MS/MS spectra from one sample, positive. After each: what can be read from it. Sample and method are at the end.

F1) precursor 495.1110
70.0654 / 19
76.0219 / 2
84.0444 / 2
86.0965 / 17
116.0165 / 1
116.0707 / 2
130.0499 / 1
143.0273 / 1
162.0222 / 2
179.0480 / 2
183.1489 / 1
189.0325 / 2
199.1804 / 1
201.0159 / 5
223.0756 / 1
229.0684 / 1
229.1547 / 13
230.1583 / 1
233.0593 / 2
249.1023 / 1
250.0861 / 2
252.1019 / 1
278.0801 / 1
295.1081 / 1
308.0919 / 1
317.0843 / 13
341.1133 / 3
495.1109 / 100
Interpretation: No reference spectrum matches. No confident formula. Low-mass fragments fit 130.0499 C5H8NO3+, 116.0707 C5H10NO2+, 86.0965 C5H12N+, 84.0444 C4H6NO+, 70.0654 C4H8N+. It comes off at 472 s.

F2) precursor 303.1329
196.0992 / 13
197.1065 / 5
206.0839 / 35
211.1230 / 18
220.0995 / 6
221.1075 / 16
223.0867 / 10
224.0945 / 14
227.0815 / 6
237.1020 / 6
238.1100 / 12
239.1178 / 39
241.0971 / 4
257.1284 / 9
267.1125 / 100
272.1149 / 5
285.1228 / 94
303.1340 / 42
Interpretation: C16H19N2O4+; most likely C16H18N2O4 as [M+H]+. No structure assigned. It comes off at 462 s.
Assigned peaks: m/z 303.1340 C16H19N2O4+ (precursor) | m/z 285.1228 C16H17N2O3+ (loss of H2O) | m/z 267.1125 C16H15N2O2+ (loss of 2 H2O) | m/z 257.1284 C15H17N2O2+ (loss of CH2O2) | m/z 241.0971 C14H13N2O2+ (loss of C2H6O2) | m/z 239.1178 C15H15N2O+ (loss of CH2O2 + H2O) | m/z 238.1100 C15H14N2O+• | m/z 237.1020 C15H13N2O+ (loss of CH6O3) | m/z 227.0815 C13H11N2O2+ (loss of C3H8O2) | m/z 224.0945 C14H12N2O+• | m/z 223.0867 C14H11N2O+ (loss of C2H8O3) | m/z 221.1075 C15H13N2+ (loss of CH6O4) | m/z 211.1230 C14H15N2+ (loss of C2H4O4) | m/z 206.0839 C14H10N2+• | m/z 197.1065 C13H13N2+ (loss of C3H6O4) | m/z 196.0992 C13H12N2+•

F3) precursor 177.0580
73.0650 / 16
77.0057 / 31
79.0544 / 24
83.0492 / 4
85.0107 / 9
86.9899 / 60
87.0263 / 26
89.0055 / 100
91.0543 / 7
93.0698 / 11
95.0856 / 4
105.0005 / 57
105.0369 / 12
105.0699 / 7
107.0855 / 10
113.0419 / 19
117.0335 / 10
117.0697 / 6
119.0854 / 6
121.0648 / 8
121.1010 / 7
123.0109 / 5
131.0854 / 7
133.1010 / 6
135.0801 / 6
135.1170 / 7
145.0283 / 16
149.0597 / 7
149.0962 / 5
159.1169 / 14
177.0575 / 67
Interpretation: Best ion formula, uncertain: C7H13O3S+. This spectrum alone may not be enough to confirm it. It comes off at 479 s.
Assigned peaks: m/z 177.0575 C7H13O3S+ (precursor) | m/z 123.0109 C3H7O3S+ (loss of C4H6) | m/z 113.0419 C6H9S+ (loss of CH2O2 + H2O) | m/z 105.0369 C4H9OS+ (loss of C3H4O2) | m/z 105.0005 C3H5O2S+ (loss of C4H8O) | m/z 95.0856 C7H11+ (loss of H2O3S) | m/z 93.0698 C7H9+ (loss of H4O3S) | m/z 91.0543 C7H7+ (loss of H6O3S) | m/z 89.0055 C3H5OS+ (loss of C4H8O2) | m/z 87.0263 C4H7S+ (loss of C3H6O3) | m/z 86.9899 C3H3OS+ (loss of C4H10O2) | m/z 85.0107 C4H5S+ (loss of C3H8O3) | m/z 83.0492 C5H7O+ (loss of C2H6O2S) | m/z 79.0544 C6H7+ (loss of CH6O3S) | m/z 77.0057 C2H5OS+ (loss of C5H8O2) | m/z 73.0650 C4H9O+ (loss of C3H4O2S)

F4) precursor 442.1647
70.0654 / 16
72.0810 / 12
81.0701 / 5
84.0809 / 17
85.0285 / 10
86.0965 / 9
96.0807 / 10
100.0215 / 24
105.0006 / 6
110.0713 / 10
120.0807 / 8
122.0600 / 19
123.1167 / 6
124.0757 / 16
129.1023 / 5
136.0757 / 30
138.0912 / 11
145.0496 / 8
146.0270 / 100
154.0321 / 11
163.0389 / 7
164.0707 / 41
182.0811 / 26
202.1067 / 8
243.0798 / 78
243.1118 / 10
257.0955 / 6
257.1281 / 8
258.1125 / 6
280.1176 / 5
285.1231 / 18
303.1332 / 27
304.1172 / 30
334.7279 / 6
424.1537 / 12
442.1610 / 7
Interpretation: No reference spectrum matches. Ranked ion formulas (unconfirmed): C19H28N3O7S+ (100% of fragment height). The first would be C19H27N3O7S as [M+H]+. If C19H28N3O7S+: main product ions: 424.1537 C19H26N3O6S+, 303.1332 C16H19N2O4+, 285.1231 C16H17N2O3+, 280.1176 C14H18NO5+, 257.1281 C15H17N2O2+, 257.0955 C11H17N2O3S+, 202.1067 C9H16NO4+, 182.0811 C9H12NO3+, 164.0707 C9H10NO2+, 163.0389 C9H7O3+, 154.0321 C7H8NOS+, 146.0270 C5H8NO2S+, 145.0496 C6H9O4+, 138.0912 C8H12NO+, 136.0757 C8H10NO+, 129.1023 C6H13N2O+, 124.0757 C7H10NO+, 123.1167 C9H15+, 122.0600 C7H8NO+, 120.0807 C8H10N+, 110.0713 C5H8N3+, 105.0006 C3H5O2S+, 100.0215 C4H6NS+, 96.0807 C6H10N+, 86.0965 C5H12N+, 85.0285 C4H5O2+, 84.0809 C5H10N+, 81.0701 C6H9+, 72.0810 C4H10N+, 70.0654 C4H8N+. Losses from the precursor: H2O to 424.1537. It comes off at 465 s.

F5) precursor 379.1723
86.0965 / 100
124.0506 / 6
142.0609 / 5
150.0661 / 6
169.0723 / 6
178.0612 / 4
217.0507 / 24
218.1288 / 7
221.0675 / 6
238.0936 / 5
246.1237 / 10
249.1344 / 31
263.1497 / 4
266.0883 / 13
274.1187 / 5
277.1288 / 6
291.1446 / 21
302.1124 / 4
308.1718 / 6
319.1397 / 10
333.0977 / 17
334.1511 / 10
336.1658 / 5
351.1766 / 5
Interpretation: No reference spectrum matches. Ranked ion formulas (unconfirmed): C16H23N6O5+ (94% of fragment height). Low-mass fragments fit 169.0723 C6H9N4O2+, 124.0506 C5H6N3O+, 86.0965 C5H12N+. It comes off at 473 s.

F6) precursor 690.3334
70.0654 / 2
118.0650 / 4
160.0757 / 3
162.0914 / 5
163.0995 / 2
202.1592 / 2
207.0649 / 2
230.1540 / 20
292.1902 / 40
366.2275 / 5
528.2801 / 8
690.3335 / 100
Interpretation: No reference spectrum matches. Ranked ion formulas (unconfirmed): C32H52NO15+ (100% of fragment height). If C32H52NO15+: peaks explained: 528.2801 C26H42NO10+, 366.2275 C20H32NO5+, 292.1902 C17H26NO3+, 230.1540 C15H20NO+, 207.0649 C11H11O4+, 202.1592 C14H20N+, 162.0914 C10H12NO+, 160.0757 C10H10NO+. Losses from the precursor: C6H10O5 to 528.2801, C12H20O10 to 366.2275. It comes off at 474 s.

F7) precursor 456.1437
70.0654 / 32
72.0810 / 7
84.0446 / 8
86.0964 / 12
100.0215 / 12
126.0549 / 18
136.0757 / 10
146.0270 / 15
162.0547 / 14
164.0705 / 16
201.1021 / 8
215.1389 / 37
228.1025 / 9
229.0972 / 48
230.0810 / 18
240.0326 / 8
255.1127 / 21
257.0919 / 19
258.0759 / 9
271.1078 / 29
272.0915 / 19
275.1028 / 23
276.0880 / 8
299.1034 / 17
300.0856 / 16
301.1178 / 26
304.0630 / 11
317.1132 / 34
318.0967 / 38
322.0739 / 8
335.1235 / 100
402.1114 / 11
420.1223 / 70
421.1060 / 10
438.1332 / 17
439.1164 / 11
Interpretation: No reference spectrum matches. Ranked ion formulas (unconfirmed): C19H26N3O8S+ (100% of fragment height). The first would be C19H25N3O8S as [M+H]+. If C19H26N3O8S+: fragments: 439.1164 C19H23N2O8S+, 438.1332 C19H24N3O7S+, 421.1060 C19H21N2O7S+, 420.1223 C19H22N3O6S+, 402.1114 C19H20N3O5S+, 335.1235 C16H19N2O6+, 322.0739 C15H16NO5S+, 317.1132 C16H17N2O5+, 304.0630 C15H14NO4S+, 301.1178 C16H17N2O4+, 275.1028 C14H15N2O4+, 271.1078 C15H15N2O3+, 257.0919 C14H13N2O3+, 255.1127 C15H15N2O2+, 240.0326 C10H10NO4S+, 229.0972 C13H13N2O2+, 228.1025 C14H14NO2+, 215.1389 C10H19N2O3+, 201.1021 C12H13N2O+, 164.0705 C9H10NO2+, 162.0547 C9H8NO2+, 146.0270 C5H8NO2S+, 136.0757 C8H10NO+, 126.0549 C6H8NO2+, 100.0215 C4H6NS+, 86.0964 C5H12N+, 84.0446 C4H6NO+, 72.0810 C4H10N+, 70.0654 C4H8N+. Losses from the precursor: NH3 to 439.1164, H2O to 438.1332, 2 H2O to 420.1223, 3 H2O to 402.1114. It comes off at 462 s.

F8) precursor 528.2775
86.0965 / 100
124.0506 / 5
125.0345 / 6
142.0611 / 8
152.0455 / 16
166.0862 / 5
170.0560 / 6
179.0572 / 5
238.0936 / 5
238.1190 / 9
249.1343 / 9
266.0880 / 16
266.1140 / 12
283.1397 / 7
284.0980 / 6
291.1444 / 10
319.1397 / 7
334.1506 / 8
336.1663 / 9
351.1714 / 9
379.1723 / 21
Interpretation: Best ion formula, uncertain: C26H42NO10+. This scan alone may not settle the call. It comes off at 472 s.
Assigned peaks: m/z 336.1663 C14H26NO8+ (loss of C12H16O2) | m/z 334.1506 C14H24NO8+ (loss of C12H18O2) | m/z 319.1397 C14H23O8+ | m/z 291.1444 C13H23O7+ | m/z 284.0980 C9H18NO9+ | m/z 283.1397 C11H23O8+ | m/z 266.1140 C14H18O5+• | m/z 266.0880 C9H16NO8+ | m/z 249.1343 C11H21O6+ | m/z 166.0862 C9H12NO2+ | m/z 86.0965 C5H12N+

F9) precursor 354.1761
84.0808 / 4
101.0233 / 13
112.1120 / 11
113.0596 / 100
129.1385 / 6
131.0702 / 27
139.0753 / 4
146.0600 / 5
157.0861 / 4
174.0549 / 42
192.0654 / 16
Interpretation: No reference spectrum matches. No confident formula. Low-mass fragments fit 131.0702 C6H11O3+, 129.1385 C7H17N2+, 113.0596 C6H9O2+, 112.1120 C7H14N+, 101.0233 C4H5O3+. It comes off at 467 s.

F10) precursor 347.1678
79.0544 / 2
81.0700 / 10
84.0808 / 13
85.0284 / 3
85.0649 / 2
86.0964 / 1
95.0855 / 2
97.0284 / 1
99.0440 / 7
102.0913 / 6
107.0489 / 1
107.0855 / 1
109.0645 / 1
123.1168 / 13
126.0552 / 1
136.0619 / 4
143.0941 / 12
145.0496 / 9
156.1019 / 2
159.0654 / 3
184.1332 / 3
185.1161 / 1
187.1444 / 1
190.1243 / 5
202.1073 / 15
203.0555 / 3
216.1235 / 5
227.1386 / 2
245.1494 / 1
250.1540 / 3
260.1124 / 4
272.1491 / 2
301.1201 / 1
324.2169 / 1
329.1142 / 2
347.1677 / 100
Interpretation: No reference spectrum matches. No confident formula. Low-mass fragments fit 156.1019 C8H14NO2+, 145.0496 C6H9O4+, 136.0619 C5H6N5+, 126.0552 C6H8NO2+, 123.1168 C9H15+, 109.0645 C7H9O+, 107.0855 C8H11+, 107.0489 C7H7O+, 102.0913 C5H12NO+, 99.0440 C5H7O2+, 97.0284 C5H5O2+, 95.0855 C7H11+, 86.0964 C5H12N+, 85.0649 C5H9O+, 85.0284 C4H5O2+, 84.0808 C5H10N+, 81.0700 C6H9+, 79.0544 C6H7+. It comes off at 478 s.

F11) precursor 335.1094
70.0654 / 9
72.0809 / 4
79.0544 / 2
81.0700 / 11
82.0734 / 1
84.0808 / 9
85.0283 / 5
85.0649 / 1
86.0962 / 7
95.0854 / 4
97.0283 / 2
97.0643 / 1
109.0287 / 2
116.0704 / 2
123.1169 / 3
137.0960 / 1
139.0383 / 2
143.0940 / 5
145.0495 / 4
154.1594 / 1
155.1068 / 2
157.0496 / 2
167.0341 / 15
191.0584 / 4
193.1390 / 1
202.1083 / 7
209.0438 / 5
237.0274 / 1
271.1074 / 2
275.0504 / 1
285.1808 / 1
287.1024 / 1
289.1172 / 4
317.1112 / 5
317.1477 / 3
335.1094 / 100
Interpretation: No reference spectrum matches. No confident formula. Low-mass fragments fit 157.0496 C7H9O4+, 155.1068 C9H15O2+, 137.0960 C9H13O+, 123.1169 C9H15+, 116.0704 C5H10NO2+, 109.0287 C6H5O2+, 97.0283 C5H5O2+, 95.0854 C7H11+, 86.0962 C5H12N+, 85.0649 C5H9O+, 85.0283 C4H5O2+, 84.0808 C5H10N+, 81.0700 C6H9+, 79.0544 C6H7+, 72.0809 C4H10N+, 70.0654 C4H8N+. It comes off at 457 s.

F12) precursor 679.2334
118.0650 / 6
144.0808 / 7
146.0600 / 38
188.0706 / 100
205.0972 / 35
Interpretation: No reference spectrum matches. Ranked ion formulas (unconfirmed): C31H39N2O15+ (97% of fragment height). Low-mass fragments fit 144.0808 C10H10N+, 118.0650 C8H8N+. It comes off at 458 s.

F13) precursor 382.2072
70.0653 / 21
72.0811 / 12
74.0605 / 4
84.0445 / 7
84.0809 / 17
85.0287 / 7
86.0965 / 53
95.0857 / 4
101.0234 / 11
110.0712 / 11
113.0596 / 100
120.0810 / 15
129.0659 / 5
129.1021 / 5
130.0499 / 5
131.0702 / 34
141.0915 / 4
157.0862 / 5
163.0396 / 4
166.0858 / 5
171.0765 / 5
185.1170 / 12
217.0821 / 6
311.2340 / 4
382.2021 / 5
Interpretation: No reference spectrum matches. No confident formula. Low-mass fragments fit 131.0702 C6H11O3+, 130.0499 C5H8NO3+, 129.1021 C6H13N2O+, 129.0659 C5H9N2O2+, 120.0810 C8H10N+, 113.0596 C6H9O2+, 110.0712 C5H8N3+, 101.0234 C4H5O3+, 86.0965 C5H12N+, 85.0287 C4H5O2+, 84.0809 C5H10N+, 84.0445 C4H6NO+, 72.0811 C4H10N+, 70.0653 C4H8N+. It comes off at 467 s.

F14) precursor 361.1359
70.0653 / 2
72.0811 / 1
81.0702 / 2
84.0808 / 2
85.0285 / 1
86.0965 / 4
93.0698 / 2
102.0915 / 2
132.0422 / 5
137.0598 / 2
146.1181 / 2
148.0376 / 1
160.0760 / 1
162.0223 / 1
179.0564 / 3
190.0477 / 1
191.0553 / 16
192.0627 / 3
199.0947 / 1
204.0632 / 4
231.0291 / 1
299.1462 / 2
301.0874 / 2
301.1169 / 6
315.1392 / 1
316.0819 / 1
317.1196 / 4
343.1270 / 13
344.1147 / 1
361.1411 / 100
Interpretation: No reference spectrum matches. No confident formula. Low-mass fragments fit 146.1181 C7H16NO2+, 102.0915 C5H12NO+, 93.0698 C7H9+, 86.0965 C5H12N+, 85.0285 C4H5O2+, 84.0808 C5H10N+, 81.0702 C6H9+, 72.0811 C4H10N+, 70.0653 C4H8N+. It comes off at 474 s.

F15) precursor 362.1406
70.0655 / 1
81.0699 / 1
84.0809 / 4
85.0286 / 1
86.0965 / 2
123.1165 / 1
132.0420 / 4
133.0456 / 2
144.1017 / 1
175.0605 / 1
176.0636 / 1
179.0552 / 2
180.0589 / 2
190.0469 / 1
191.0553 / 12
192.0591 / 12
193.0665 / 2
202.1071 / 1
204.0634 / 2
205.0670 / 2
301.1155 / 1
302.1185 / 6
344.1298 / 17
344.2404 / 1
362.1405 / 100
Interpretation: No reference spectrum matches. No confident formula. Losses from the precursor: H2O to 344.1298, C2H4O2 to 302.1185. Low-mass fragments fit 86.0965 C5H12N+, 85.0286 C4H5O2+, 84.0809 C5H10N+, 81.0699 C6H9+, 70.0655 C4H8N+. It comes off at 468 s.

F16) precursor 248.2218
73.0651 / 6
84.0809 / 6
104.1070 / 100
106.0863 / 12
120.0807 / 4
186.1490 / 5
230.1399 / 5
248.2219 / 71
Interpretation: Best ion formula, uncertain: C13H30NO3+. This scan alone may not settle the call. It comes off at 476 s.
Assigned peaks: m/z 248.2219 C13H30NO3+ (precursor) | m/z 186.1490 C10H20NO2+ (loss of C3H10O) | m/z 106.0863 C4H12NO2+ (loss of C9H18O) | m/z 104.1070 C5H14NO+ (loss of C8H16O2) | m/z 84.0809 C5H10N+ (loss of C8H20O3) | m/z 73.0651 C4H9O+ (loss of C9H21NO2)

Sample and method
Organism or sample type: Solanum lycopersicum
Instrument: Q Exactive
Material: Seedling
Time: 3 days post planting
Method: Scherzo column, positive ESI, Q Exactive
Extract: methanol-water (1:1)
Dataset: Tomato Endophyte Positive Mode
Tags: Tomato, Endophyte
